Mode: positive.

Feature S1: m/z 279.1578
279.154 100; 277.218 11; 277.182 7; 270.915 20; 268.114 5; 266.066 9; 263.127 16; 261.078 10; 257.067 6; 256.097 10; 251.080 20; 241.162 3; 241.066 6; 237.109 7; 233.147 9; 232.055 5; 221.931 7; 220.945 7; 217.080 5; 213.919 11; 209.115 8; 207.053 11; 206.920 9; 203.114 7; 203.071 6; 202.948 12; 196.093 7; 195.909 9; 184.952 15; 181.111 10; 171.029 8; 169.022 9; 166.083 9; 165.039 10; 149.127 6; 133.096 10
Losses from the precursor: C3H6 to 237.109. Small ions: 149.127 C6H17N2O2+. Retention 4.1 min.

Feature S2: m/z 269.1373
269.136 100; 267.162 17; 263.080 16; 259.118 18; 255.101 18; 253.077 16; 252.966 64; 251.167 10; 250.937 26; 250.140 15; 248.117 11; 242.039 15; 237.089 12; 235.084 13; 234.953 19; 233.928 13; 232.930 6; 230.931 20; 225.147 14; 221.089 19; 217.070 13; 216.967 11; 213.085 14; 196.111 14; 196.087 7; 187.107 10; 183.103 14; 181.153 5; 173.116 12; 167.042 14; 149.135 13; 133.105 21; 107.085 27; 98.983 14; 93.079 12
Losses from the precursor: CO2 to 225.147, C6H10O5 to 107.085. Retention 4.9 min.

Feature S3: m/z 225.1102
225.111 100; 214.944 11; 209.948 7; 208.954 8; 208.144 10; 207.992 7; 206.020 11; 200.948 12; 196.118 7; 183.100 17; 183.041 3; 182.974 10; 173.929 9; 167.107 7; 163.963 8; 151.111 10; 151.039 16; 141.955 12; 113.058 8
Losses from the precursor: C2H2O to 183.100, C2H2O3 to 151.111. Retention 1.7 min.

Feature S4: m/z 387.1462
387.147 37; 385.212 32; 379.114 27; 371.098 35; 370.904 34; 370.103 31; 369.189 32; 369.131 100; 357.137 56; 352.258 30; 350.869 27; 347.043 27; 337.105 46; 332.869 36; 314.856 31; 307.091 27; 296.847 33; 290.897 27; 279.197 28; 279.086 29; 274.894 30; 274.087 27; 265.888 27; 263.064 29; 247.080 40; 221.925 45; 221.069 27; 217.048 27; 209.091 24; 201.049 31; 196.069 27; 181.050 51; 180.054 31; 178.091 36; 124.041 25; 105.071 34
Losses from the precursor: CH2O to 357.137. Retention 3.7 min.

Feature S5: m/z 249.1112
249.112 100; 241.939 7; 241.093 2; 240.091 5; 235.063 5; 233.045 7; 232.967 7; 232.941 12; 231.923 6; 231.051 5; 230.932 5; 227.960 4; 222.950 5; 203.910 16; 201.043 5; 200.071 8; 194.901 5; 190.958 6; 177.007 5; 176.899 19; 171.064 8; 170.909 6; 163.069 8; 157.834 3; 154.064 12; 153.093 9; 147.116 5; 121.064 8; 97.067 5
Losses from the precursor: C6H6 to 171.064. Small ions: 97.067 C6H9O+. Retention 3.7 min.

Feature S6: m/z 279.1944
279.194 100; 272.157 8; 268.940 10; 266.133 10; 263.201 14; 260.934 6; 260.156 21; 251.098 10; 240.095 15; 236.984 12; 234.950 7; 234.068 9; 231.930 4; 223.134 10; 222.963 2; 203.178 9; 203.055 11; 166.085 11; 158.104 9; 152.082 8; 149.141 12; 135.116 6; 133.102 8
Losses from the precursor: C4H8 to 223.134. Small ions: 149.141 C5H17N4O+. Retention 5.6 min.

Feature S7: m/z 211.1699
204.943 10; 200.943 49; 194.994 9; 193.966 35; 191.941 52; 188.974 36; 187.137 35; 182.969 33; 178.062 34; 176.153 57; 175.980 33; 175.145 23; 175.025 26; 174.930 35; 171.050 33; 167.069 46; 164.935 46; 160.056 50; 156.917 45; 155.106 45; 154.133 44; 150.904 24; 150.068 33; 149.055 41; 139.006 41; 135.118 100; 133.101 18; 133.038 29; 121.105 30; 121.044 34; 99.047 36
Best ion formula, uncertain: C13H23O2+. Some main peaks are unassigned, so the spectrum may be mixed. Retention 4.0 min.

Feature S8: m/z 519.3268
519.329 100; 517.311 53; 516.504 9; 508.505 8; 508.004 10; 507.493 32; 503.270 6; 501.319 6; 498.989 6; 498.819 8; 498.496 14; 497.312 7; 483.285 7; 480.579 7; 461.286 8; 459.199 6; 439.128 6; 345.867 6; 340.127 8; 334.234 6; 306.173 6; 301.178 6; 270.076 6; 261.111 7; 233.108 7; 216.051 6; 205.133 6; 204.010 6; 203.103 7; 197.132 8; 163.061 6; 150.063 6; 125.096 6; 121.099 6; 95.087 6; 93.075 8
Losses from the precursor: H2O to 501.319. Small ions: 95.087 C7H11+. Retention 4.5 min.

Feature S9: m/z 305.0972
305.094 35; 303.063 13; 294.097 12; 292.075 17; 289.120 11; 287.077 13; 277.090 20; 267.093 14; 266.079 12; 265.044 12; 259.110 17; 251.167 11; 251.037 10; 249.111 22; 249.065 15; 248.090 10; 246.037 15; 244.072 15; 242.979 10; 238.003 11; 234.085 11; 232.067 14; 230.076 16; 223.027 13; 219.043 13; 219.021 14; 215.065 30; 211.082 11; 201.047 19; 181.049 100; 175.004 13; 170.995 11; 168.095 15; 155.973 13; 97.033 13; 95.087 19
Small ions: 95.087 C7H11+. Formula candidates: C11H17N2O8+ 0.14. Retention 2.8 min.

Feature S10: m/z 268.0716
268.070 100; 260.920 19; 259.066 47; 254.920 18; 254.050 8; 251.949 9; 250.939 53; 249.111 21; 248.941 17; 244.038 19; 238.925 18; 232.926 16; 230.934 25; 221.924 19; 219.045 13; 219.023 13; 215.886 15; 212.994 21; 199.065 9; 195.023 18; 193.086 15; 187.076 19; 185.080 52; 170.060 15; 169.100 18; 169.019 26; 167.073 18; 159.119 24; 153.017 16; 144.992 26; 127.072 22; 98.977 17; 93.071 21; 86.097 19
Small ions: 93.071 C7H9+, 86.097 C5H12N+. Retention 2.3 min.

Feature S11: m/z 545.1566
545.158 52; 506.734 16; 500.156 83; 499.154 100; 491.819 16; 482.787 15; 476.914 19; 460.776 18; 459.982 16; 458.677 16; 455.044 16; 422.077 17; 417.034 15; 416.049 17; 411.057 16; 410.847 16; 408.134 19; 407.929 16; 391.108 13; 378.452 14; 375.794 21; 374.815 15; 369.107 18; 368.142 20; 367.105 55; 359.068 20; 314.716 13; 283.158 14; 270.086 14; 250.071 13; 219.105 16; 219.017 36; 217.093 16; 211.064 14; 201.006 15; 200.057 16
Losses from the precursor: CH2O2 to 499.154. Formula candidates: C29H25N2O9+ 0.19. Retention 2.6 min.

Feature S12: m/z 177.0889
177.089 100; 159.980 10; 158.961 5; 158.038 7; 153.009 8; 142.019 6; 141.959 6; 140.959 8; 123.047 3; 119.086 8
Best ion formula, uncertain: C9H14NaO2+. This ion alone may not settle the call. Retention 4.3 min.

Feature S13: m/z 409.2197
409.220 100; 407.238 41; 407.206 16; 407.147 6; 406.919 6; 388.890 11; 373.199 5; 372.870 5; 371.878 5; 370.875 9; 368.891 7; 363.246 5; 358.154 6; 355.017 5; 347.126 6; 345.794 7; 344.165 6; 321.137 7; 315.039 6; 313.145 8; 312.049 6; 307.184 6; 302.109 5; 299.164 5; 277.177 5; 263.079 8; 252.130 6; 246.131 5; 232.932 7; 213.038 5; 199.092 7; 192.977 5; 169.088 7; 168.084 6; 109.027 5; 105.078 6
Losses from the precursor: 2 H2O to 373.199, C5H8O4 to 277.177. Retention 4.8 min.

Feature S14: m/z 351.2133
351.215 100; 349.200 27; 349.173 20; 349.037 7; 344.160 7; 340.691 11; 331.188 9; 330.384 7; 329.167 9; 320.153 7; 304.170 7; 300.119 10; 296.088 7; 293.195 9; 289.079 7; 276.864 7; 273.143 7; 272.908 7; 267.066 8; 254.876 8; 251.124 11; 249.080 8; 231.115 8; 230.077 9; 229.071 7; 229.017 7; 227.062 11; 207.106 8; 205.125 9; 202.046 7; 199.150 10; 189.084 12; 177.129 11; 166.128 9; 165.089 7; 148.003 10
Best ion formula, uncertain: C18H32NaO5+. This spectrum alone may not be enough to confirm it. Retention 4.6 min.

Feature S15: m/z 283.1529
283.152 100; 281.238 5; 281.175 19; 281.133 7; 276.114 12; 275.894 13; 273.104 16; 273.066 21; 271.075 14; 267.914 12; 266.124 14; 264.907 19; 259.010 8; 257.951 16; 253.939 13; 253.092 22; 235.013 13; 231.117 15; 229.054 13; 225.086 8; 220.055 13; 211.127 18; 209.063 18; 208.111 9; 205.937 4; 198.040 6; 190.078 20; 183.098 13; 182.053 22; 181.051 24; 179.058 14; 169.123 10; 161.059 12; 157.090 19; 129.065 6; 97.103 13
Losses from the precursor: NH3 to 266.124. Small ions: 97.103 C7H13+. Retention 3.2 min.

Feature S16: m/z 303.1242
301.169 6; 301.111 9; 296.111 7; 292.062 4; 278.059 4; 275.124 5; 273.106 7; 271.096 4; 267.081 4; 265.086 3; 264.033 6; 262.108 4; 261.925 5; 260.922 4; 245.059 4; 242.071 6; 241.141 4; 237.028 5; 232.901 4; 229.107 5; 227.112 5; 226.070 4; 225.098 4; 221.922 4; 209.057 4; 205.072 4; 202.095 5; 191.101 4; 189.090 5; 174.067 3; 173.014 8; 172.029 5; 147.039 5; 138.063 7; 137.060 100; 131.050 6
C17H19O5+; most likely C17H18O5 as [M+H]+. No structure assigned. Retention 3.5 min.
Peak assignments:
- 131.050 C9H7O+
- 137.060 C8H9O2+
- 189.090 C12H13O2+

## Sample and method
Instrument: maXis
Study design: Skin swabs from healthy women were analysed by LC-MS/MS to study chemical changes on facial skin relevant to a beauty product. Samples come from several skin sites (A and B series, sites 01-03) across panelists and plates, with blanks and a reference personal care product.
Run type: blank
Method: C18 reverse phase, ESI positive, maXis
Project: Shiseido skin samples
